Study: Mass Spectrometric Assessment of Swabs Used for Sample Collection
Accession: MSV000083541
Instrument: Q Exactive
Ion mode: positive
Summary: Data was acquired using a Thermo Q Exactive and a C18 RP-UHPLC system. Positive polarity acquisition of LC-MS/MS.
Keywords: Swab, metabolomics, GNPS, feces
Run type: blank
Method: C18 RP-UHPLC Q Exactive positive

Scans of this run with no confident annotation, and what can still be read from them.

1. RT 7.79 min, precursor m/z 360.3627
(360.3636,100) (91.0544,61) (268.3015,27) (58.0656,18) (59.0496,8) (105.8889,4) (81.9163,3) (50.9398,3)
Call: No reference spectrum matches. No formula scored well. Small ions: 91.0544 C7H7+, 59.0496 C3H7O+, 58.0656 C3H8N+. Possible markers: 91.0544 (benzyl or tropylium).

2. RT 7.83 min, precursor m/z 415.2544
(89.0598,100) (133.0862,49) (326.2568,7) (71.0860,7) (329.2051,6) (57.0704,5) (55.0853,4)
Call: Tentatively Nonaethylene glycol, OCCOCCOCCOCCOCCOCCOCCOCCOCCO (C18H38O10, [M+H]+). Estimated probability 0.51.
Structure candidates for C18H38O10 [M+H]+, most likely first: 0.51 Nonaethylene glycol, OCCOCCOCCOCCOCCOCCOCCOCCOCCO; 0.49 not listed
Peak formulas, by exact mass: 133.0862 C6H13O3+; 89.0598 C4H9O2+; 71.0860 C5H11+; 57.0704 C4H9+

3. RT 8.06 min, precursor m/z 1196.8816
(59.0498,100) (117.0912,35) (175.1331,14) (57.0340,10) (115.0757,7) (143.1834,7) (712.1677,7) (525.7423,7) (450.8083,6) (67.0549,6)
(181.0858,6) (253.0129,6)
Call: Tentatively CC(O)COC(C)COC(C)COC(C)COC(C)COC(C)COC(C)COC(C)COC(C)COC(C)COC(C)COC(C)COC(C)COC(C)COC(C)COC(C)COC(C)COC(C)COC(C)COC(C)CO (C60H122O21, [M+NH4]+). Estimated probability 0.51.
Structure candidates for C60H122O21 [M+NH4]+, most likely first: 0.51 CC(O)COC(C)COC(C)COC(C)COC(C)COC(C)COC(C)COC(C)COC(C)COC(C)COC(C)COC(C)COC(C)COC(C)COC(C)COC(C)COC(C)COC(C)COC(C)COC(C)CO; 0.49 not listed
Peak formulas, by exact mass: 181.0858 C10H13O3+; 175.1331 C9H19O3+; 117.0912 C6H13O2+; 115.0757 C6H11O2+; 67.0549 C5H7+; 59.0498 C3H7O+; 57.0340 C3H5O+

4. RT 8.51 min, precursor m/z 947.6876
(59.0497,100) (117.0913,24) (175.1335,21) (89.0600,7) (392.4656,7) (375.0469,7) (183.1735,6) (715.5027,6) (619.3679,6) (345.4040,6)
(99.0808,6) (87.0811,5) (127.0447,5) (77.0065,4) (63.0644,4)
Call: Ion formula probably C48H99O17+. Estimated probability 0.53.
Structure candidates for C48H98O17 [M+H]+, most likely first: 0.36 CC(O)COC(C)COC(C)COC(C)COC(C)COC(C)COC(C)COC(C)COC(C)COC(C)COC(C)COC(C)COC(C)COC(C)COC(C)COC(C)CO; 0.64 not listed
Peak formulas, by exact mass: 183.1735 C12H23O+; 175.1335 C9H19O3+; 117.0913 C6H13O2+; 99.0808 C6H11O+; 89.0600 C4H9O2+; 87.0811 C5H11O+; 59.0497 C3H7O+

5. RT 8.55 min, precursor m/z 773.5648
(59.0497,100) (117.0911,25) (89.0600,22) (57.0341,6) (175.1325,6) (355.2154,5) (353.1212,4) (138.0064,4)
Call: Likely CC(O)COC(C)COC(C)COC(C)COC(C)COC(C)COC(C)COC(C)COC(C)COC(C)COC(C)COC(C)COC(C)CO (C39H80O14, [M+H]+). Estimated probability 0.75.
Structure candidates for C39H80O14 [M+H]+, most likely first: 0.75 CC(O)COC(C)COC(C)COC(C)COC(C)COC(C)COC(C)COC(C)COC(C)COC(C)COC(C)COC(C)COC(C)CO; 0.25 not listed
Peak formulas, by exact mass: 175.1325 C9H19O3+; 117.0911 C6H13O2+; 89.0600 C4H9O2+ (piece *COC(C)CO); 59.0497 C3H7O+; 57.0341 C3H5O+

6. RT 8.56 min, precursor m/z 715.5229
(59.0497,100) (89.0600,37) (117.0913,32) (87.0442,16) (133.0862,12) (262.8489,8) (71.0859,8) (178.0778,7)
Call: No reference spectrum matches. No formula scored well. Small ions: 133.0862 C6H13O3+, 117.0913 C6H13O2+, 89.0600 C4H9O2+, 87.0442 C4H7O2+, 71.0859 C5H11+, 59.0497 C3H7O+. Possible markers: 89.0600 (polyethylene glycol unit).
